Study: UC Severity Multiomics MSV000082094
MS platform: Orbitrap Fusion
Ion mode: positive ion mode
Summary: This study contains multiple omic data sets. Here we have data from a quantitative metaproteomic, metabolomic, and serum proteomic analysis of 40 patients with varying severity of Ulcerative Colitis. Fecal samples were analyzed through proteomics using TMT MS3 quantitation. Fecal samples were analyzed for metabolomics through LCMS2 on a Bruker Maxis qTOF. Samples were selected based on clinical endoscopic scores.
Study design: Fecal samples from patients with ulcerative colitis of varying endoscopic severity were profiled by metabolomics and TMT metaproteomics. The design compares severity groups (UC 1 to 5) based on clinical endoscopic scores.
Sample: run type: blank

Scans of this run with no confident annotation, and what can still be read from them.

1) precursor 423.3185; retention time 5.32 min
VERY STRONG (above 50% of base peak): [114.091 [C6H12NO+]]
STRONG (15-50%): [355.268 257.187 [C13H25N2O3+ (loss of C11H18O)] 229.194 [C17H25+ (loss of C7H18N2O4)] 187.111 [C13H15O+] 173.095 [C12H13O+] 161.094 [C11H13O+] 159.115 157.097 [C7H13N2O2+] 147.117 [C11H15+] 147.079 [C10H11O+] 145.100 [C11H13+] 141.071 [C11H9+] 134.101 131.116 131.084 [C10H11+] 130.062 117.066 [C4H9N2O2+] 116.091 115.086 [C5H11N2O+] 109.101 [C8H13+] 107.051 105.068 93.069 [C7H9+] 81.071]
MEDIUM (4-15%): [406.320 [C24H42N2O3+•] 405.303 258.195 230.193 213.160 [C11H21N2O2+] 201.127 [C14H17O+] 160.116 121.099 98.061 95.087 91.056]
Call: Ion formula probably C24H43N2O4+. Class: Steroids and steroid derivatives.
Structure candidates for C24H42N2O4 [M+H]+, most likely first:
CC(CCC(=O)NN)C1CCC2C3C(O)CC4CC(O)CCC4(C)C3CC(O)C12C, p=39%
not listed, p=61%

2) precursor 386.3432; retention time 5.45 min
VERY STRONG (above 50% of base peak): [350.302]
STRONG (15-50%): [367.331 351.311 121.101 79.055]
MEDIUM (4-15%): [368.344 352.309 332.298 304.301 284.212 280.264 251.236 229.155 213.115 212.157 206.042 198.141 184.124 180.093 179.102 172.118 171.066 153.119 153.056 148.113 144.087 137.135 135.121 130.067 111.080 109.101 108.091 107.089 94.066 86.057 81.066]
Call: Small ions: 121.101 C9H13+, 109.101 C8H13+, 79.055 C6H7+.

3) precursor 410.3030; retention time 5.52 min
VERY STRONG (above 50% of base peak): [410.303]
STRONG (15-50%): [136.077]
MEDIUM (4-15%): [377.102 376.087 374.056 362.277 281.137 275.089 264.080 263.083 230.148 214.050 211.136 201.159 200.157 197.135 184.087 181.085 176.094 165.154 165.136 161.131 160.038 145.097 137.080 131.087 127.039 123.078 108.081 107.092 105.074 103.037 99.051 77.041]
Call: Ion formula probably C27H40NO2+.

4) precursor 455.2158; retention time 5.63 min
VERY STRONG (above 50% of base peak): [437.205 [C25H29N2O5+ (loss of H2O)] 419.195 [C25H27N2O4+ (loss of 2 H2O)]]
STRONG (15-50%): [438.207 420.200]
MEDIUM (4-15%): [455.213 [C25H31N2O6+ precursor] 440.347 421.200 376.204 337.150 335.090 316.064 292.111 [C22H14N+ (loss of C3H17NO6)] 281.222 279.047 265.084 [C17H13O3+ (loss of C8H18N2O3)] 261.100 [C17H13N2O+ (loss of C8H18O5)] 258.042 245.097 223.149 215.181 193.130 179.103 [C6H15N2O4+] 177.085 [C6H13N2O4+] 161.132 [C12H17+] 123.043 [C7H7O2+] 107.088 97.101 [C7H13+] 95.088]
WEAK (below 4%): [415.267 275.199 246.123 231.105 205.090 189.087 133.068 131.086]
Call: Ion formula probably C25H31N2O6+.
Structure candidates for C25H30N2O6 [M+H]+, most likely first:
beta-Funaltrexamine, COC(=O)C=CC(=O)NC1CCC2(O)C3Cc4ccc(O)c5c4C2(CCN3CC2CC2)C1O5, p=30%
not listed, p=70%

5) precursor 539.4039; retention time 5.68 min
VERY STRONG (above 50% of base peak): [468.348 [C30H46NO3+ (loss of H9NO3)]]
STRONG (15-50%): [486.361 469.349 337.252 214.145 [C11H20NO3+] 213.164 [C16H21+] 211.147 [C16H19+] 209.130 [C16H17+] 185.132 [C14H17+] 159.117 [C12H15+] 132.102 [C6H14NO2+] 86.095 [C5H12N+]]
MEDIUM (4-15%): [504.362 487.371 [C26H51N2O6+ (loss of C4H4)] 481.213 459.341 [C24H47N2O6+ (loss of C6H8)] 374.278 356.261 339.262 [C19H35N2O3+] 320.241 [C16H34NO5+] 319.243 296.212 293.224 [C22H29+] 261.121 [C14H17N2O3+] 255.187 254.177 250.086 244.172 229.189 [C12H25N2O2+] 228.158 [C12H22NO3+] 227.175 [C12H23N2O2+] 227.145 149.130 132.085 131.082 [C5H11N2O2+] 117.072]
Call: Likely Ile-CA, CCC(C)C(NC(=O)CCC(C)C1CCC2C3C(O)CC4CC(O)CCC4(C)C3CC(O)C12C)C(=O)O or a close isomer (C30H51NO6, [M+NH4]+). Class: Steroids and steroid derivatives.
Structure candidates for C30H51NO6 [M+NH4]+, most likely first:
Leucocholic acid, CC(C)CC(NC(=O)CCC(C)C1CCC2C3C(O)CC4CC(O)CCC4(C)C3CC(O)C12C)C(=O)O, p=30%
CC(CCC(=O)NCCCCCC(=O)O)C1CCC2C3C(O)CC4CC(O)CCC4(C)C3CC(O)C12C, p=12%
Ile-CA, CCC(C)C(NC(=O)CCC(C)C1CCC2C3C(O)CC4CC(O)CCC4(C)C3CC(O)C12C)C(=O)O, p=7%
CCOC(=O)CCCNC(=O)CCC(C)C1CCC2C3C(O)CC4CC(O)CCC4(C)C3CC(O)C12C, p=4%
not listed, p=47%

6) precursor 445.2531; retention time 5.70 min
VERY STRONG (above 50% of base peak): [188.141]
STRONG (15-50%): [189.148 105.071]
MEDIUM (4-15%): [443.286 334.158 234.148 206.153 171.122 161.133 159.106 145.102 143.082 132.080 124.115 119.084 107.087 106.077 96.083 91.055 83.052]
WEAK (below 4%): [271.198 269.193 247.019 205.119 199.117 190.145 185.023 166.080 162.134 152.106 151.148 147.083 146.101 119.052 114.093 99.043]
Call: Small ions: 161.133 C12H17+, 145.102 C11H13+, 91.055 C7H7+.

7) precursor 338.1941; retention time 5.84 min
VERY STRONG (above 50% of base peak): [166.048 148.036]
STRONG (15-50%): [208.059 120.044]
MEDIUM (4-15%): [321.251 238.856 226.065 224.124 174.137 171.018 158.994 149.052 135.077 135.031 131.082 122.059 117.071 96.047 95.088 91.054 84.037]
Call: Formula candidates: C18H28NO5+, score 0.55. Under C18H28NO5+: main product ions: 208.059 C10H10NO4+, 166.048 C8H8NO3+, 122.059 C7H8NO+, 120.044 C7H6NO+, 91.054 C7H7+.

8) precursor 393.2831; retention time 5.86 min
VERY STRONG (above 50% of base peak): [376.257 [C21H34N3O3+ (loss of NH3)]]
STRONG (15-50%): [377.258 293.175 292.199 [C16H26N3O2+ (loss of C5H11NO)]]
MEDIUM (4-15%): [378.266 376.205 302.188 294.189 293.997 293.200 275.182 218.123 210.126 [C15H16N+ (loss of C6H21N3O3)] 209.130 208.143 [C11H18N3O+ (loss of C10H19NO2)] 125.074]
WEAK (below 4%): [373.223 303.184 279.152 271.187 250.105 246.110 225.093 184.120 178.177 172.012 167.082 159.105 152.963 138.028 121.041 119.082 105.069]
Call: Tentatively CC(C)(C)C(=O)Nc1cc(NC(=O)C(C)(C)C)cc(NC(=O)C(C)(C)C)c1 (C21H33N3O3, [M+NH4]+). Class: Benzene and substituted derivatives.
Structure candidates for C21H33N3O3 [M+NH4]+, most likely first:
CC(C)(C)C(=O)Nc1cc(NC(=O)C(C)(C)C)cc(NC(=O)C(C)(C)C)c1, p=62%
N-[3,5-bis(2-methylbutanoylamino)phenyl]-2-methylbutanamide, CCC(C)C(=O)Nc1cc(NC(=O)C(C)CC)cc(NC(=O)C(C)CC)c1, p=5%
not listed, p=33%

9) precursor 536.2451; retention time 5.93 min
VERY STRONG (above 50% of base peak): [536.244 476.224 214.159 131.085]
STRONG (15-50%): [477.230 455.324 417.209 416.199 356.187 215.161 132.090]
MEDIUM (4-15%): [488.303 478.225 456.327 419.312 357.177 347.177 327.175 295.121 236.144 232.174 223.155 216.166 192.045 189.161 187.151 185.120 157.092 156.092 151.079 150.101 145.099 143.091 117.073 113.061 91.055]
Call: Neutral losses: C2H4O2 to 476.224. Small ions: 131.085 C10H11+.

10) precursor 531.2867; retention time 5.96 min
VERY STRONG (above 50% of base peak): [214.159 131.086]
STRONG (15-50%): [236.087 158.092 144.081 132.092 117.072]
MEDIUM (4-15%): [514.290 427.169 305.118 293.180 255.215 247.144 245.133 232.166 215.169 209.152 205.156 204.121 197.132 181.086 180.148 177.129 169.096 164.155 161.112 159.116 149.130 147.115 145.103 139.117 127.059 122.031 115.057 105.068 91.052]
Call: Small ions: 159.116 C12H15+, 144.081 C10H10N+, 131.086 C10H11+.

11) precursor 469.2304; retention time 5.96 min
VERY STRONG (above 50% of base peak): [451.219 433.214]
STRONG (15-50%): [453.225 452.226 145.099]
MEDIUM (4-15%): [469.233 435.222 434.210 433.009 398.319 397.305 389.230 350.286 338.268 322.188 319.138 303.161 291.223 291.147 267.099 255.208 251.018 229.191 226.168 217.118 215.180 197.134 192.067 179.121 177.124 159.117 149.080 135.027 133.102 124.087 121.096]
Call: Neutral losses: H2O to 451.219. Small ions: 159.117 C12H15+, 121.096 C4H13N2O2+.

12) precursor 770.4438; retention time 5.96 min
VERY STRONG (above 50% of base peak): [152.070 [C8H10NO2+] 134.058]
MEDIUM (4-15%): [770.447 [C43H64NO11+ precursor] 751.380 638.382 [C41H52NO5+ (loss of C2H12O6)] 619.361 [C38H51O7+ (loss of C5H13NO4)] 559.322 [C32H47O8+] 497.317 485.177 [C26H29O9+] 469.330 [C30H45O4+] 435.243 413.260 389.068 380.166 375.160 [C24H23O4+] 329.092 315.169 [C15H25NO6+•] 303.026 274.177 [C17H24NO2+] 268.073 213.124 209.076 207.104 192.176 189.126 [C13H17O+] 187.147 [C14H19+] 185.122 181.119 177.127 [C12H17O+] 176.115 143.080 135.061 123.041 121.102 109.088 106.068]
Call: Ion formula probably C43H64NO11+. Class: Prenol lipids.
Structure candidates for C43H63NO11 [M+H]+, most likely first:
CNc1ccccc1C(=O)OC1CC2(C)C(O)CC3(C)C4(C)CCC5C(C)(CO)C(OC6OCC(O)C(O)C6O)CCC5(C)C4CC4OC43C2CC1(C)C=O, p=14%
not listed, p=86%

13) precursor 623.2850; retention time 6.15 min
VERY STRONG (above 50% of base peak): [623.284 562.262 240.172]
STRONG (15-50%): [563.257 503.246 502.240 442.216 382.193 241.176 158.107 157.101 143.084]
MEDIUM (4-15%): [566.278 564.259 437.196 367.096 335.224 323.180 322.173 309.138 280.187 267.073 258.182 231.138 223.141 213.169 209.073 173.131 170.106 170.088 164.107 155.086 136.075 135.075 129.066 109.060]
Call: Small ions: 173.131 C13H17+, 164.107 C10H14NO+, 157.101 C12H13+, 155.086 C12H11+.

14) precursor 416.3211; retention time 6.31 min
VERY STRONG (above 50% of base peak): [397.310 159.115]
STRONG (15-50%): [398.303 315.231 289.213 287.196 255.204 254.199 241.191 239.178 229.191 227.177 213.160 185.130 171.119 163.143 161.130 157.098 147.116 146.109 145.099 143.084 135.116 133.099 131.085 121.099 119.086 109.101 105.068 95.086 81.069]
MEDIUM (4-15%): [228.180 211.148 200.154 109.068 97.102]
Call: Small ions: 163.143 C7H19N2O2+, 147.116 C11H15+, 135.116 C10H15+, 131.085 C10H11+, 119.086 C9H11+, 109.101 C8H13+, 97.102 C7H13+, 95.086 C7H11+, 81.069 C6H9+.

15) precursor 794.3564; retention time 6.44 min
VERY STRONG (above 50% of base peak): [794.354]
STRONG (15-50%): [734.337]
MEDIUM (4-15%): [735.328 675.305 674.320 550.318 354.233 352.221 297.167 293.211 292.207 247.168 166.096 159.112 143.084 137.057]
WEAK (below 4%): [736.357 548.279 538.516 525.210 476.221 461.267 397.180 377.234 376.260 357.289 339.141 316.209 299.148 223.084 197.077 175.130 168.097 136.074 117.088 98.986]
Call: Neutral losses: C2H4O2 to 734.337.

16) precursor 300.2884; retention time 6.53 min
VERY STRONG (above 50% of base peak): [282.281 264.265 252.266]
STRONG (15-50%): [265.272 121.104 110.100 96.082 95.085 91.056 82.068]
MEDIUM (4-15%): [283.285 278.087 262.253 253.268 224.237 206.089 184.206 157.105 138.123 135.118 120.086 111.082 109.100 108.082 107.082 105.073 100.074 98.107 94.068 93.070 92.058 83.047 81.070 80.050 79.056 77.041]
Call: The ion is C18H38NO2+.
